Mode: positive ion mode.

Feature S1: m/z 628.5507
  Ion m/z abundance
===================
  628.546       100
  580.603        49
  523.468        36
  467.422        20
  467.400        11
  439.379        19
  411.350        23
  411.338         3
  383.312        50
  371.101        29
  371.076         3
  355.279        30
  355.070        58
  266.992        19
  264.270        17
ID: Ion formula C37H74NO6+; adduct and structure open. This scan alone may not settle the call. Retention time: 507 s.

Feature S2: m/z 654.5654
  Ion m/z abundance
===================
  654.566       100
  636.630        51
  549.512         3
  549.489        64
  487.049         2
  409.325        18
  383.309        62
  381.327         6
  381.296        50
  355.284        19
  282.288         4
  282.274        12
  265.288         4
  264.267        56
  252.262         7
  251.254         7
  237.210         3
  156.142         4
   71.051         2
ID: Best ion formula, uncertain: C39H76NO6+. This scan alone may not settle the call. Retention time: 511 s.

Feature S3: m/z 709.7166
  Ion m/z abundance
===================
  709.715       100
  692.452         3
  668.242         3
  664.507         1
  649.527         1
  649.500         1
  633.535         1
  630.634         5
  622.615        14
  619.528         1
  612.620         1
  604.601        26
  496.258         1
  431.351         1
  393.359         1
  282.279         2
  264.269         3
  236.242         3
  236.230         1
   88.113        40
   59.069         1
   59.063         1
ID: Candidate ion formulas, none certain: C45H93N2O3+, score 0.22. Fragments with one fitting formula: 88.113 C5H14N+. Retention time: 513 s.

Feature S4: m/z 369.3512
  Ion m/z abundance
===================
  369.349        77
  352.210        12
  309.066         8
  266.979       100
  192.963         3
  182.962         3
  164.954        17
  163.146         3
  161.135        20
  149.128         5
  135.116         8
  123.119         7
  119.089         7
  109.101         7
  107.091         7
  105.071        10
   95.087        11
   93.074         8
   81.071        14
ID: Best ion formula, uncertain: C27H45+. This scan alone may not settle the call. Retention time: 514 s.

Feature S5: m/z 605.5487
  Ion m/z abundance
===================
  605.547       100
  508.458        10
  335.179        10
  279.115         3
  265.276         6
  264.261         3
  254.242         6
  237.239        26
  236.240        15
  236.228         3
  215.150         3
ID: Ion formula C39H73O4+; adduct and structure open. Another ion of the same compound would help confirm this. Retention time: 515 s.

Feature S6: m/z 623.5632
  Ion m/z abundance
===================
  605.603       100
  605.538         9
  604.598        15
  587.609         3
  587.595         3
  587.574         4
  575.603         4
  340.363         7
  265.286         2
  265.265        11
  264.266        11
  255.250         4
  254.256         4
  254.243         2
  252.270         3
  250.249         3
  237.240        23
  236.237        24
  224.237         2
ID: Ion formula C39H75O5+; adduct and structure open. Much of the strong signal is not assigned to this ion. Retention time: 515 s.

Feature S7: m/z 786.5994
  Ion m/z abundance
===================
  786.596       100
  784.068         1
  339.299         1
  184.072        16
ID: Best ion formula, uncertain: C44H85NO8P+. This scan alone may not settle the call. Retention time: 516 s.

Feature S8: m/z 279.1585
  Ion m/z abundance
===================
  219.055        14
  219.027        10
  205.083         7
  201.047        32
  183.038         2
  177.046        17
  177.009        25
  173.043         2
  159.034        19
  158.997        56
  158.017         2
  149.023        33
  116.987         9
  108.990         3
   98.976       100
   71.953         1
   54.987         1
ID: Likely calcium adduct ion: CaC10H27N2O4+. Estimated probability 0.73. Retention time: 517 s.

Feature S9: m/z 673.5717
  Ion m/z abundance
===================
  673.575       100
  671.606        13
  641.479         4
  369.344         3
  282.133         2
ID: Ion formula C41H78NaO5+; adduct and structure open. Another ion of the same compound would help confirm this. Retention time: 518 s.

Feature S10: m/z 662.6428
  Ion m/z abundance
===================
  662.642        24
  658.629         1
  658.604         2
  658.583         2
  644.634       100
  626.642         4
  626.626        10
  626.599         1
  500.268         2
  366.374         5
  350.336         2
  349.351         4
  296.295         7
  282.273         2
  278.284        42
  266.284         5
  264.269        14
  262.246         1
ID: A weak lead: Cer 43:2;O2, C43H83NO3, [M+H]+. Estimated probability 0.58. Retention time: 521 s.
Annotated peaks: m/z 662.642 precursor; m/z 644.634 C43H82NO2+; m/z 626.626 C43H80NO+; m/z 366.374 C24H48NO+; m/z 296.295 C19H38NO+; m/z 278.284 C19H36N+; m/z 266.284 C18H36N+; m/z 264.269 C18H34N+

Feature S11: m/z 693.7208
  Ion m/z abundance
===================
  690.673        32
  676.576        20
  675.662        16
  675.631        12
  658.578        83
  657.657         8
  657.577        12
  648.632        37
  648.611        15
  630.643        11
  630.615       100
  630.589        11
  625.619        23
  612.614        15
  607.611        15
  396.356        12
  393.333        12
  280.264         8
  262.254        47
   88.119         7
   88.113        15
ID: Likely inorganic or metal-containing ion. This scan alone may not settle the call. Estimated probability 0.78. Retention time: 521 s.

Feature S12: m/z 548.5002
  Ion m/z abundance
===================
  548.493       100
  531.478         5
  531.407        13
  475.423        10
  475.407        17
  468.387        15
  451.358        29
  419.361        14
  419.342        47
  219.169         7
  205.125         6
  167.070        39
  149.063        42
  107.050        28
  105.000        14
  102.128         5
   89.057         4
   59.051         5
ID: Fragments with one fitting formula: 107.050 C7H7O+, 102.128 C6H16N+. Retention time: 523 s.

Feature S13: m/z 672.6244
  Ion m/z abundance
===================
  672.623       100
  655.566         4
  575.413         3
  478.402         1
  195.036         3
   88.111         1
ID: Ion formula C42H83NNaO3+; adduct and structure open. Another ion of the same compound would help confirm this. Retention time: 523 s.

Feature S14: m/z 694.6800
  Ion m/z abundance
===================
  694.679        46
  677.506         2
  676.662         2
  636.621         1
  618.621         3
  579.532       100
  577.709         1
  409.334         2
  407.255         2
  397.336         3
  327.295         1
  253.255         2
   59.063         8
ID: Likely inorganic or metal-containing ion. Estimated probability 0.80. Retention time: 523 s.

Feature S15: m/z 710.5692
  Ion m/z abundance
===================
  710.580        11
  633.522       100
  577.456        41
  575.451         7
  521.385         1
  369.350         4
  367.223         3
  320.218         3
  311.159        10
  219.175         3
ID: Candidate ion formulas, none certain: C38H81NO8P+, score 0.27. Retention time: 525 s.

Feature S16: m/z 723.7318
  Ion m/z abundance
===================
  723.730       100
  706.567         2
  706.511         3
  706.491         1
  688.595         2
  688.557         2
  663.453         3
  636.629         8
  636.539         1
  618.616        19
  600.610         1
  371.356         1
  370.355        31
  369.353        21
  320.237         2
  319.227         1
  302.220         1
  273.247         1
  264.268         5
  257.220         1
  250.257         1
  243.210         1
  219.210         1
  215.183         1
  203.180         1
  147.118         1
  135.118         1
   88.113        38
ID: Candidate ion formulas, none certain: C46H95N2O3+, score 0.42. Fragments with one fitting formula: 88.113 C5H14N+. Retention time: 525 s.

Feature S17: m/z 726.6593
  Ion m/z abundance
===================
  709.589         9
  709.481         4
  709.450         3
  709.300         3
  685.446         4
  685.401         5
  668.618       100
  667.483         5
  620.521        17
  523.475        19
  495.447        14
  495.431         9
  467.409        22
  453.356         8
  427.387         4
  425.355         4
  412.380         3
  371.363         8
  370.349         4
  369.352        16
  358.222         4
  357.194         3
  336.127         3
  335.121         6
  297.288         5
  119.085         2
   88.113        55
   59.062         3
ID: Best ion formula, uncertain: C44H88NO6+. Class: Glycerolipids. Estimated probability 0.90. Retention time: 526 s.
Annotated peaks: m/z 668.618 C41H82NO5+; m/z 523.475 C33H63O4+; m/z 467.409 C29H55O4+; m/z 370.349 C26H44N+; m/z 369.352 C27H45+

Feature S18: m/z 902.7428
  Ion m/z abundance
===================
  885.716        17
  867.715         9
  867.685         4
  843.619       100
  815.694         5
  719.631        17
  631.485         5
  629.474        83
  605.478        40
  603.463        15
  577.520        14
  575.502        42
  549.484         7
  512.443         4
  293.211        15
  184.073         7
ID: Ion formula C55H100NO8+; adduct and structure open. Class: Glycerolipids. Estimated probability 0.99. Retention time: 529 s.
Annotated peaks: m/z 885.716 C55H97O8+; m/z 629.474 C39H65O6+; m/z 605.478 C37H65O6+; m/z 603.463 C37H63O6+; m/z 577.520 C37H69O4+; m/z 575.502 C37H67O4+; m/z 549.484 C35H65O4+; m/z 293.211 C18H29O3+

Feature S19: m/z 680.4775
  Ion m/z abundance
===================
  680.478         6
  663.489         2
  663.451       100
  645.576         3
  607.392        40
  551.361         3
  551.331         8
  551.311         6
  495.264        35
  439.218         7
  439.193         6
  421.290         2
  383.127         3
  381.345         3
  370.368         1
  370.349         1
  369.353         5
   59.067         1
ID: [M+NH4]+ of C42H63O4P; probably Tris(2,4-di-tert-butylphenyl)phosphate, CC(C)(C)c1ccc(OP(=O)(Oc2ccc(C(C)(C)C)cc2C(C)(C)C)Oc2ccc(C(C)(C)C)cc2C(C)(C)C)c(C(C)(C)C)c1 or a near isomer. Class: Organic phosphoric acids and derivatives. Estimated probability 0.76. Retention time: 531 s.
Annotated peaks: m/z 680.478 precursor; m/z 663.451 C42H64O4P+; m/z 607.392 C38H56O4P+; m/z 551.331 C34H48O4P+; m/z 495.264 C30H40O4P+; m/z 369.353 C27H45+
Candidates for C42H63O4P [M+NH4]+, with the chance of each: Tris(2,4-di-tert-butylphenyl)phosphate, CC(C)(C)c1ccc(OP(=O)(Oc2ccc(C(C)(C)C)cc2C(C)(C)C)Oc2ccc(C(C)(C)C)cc2C(C)(C)C)c(C(C)(C)C)c1 (38%); tris(3,5-ditert-butylphenyl) phosphate, CC(C)(C)c1cc(OP(=O)(Oc2cc(C(C)(C)C)cc(C(C)(C)C)c2)Oc2cc(C(C)(C)C)cc(C(C)(C)C)c2)cc(C(C)(C)C)c1 (4%); something else (58%)

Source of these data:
Source: Homo sapiens
Study design: Plasma lipidomics of patients with metabolic syndrome across several clinic visits, compared with control subjects. Pooled plasma, experiment pools and lipid standards serve as quality controls.
Sample metadata: material: plasma; time: visit 3; clinical group: metabolic syndrome
Data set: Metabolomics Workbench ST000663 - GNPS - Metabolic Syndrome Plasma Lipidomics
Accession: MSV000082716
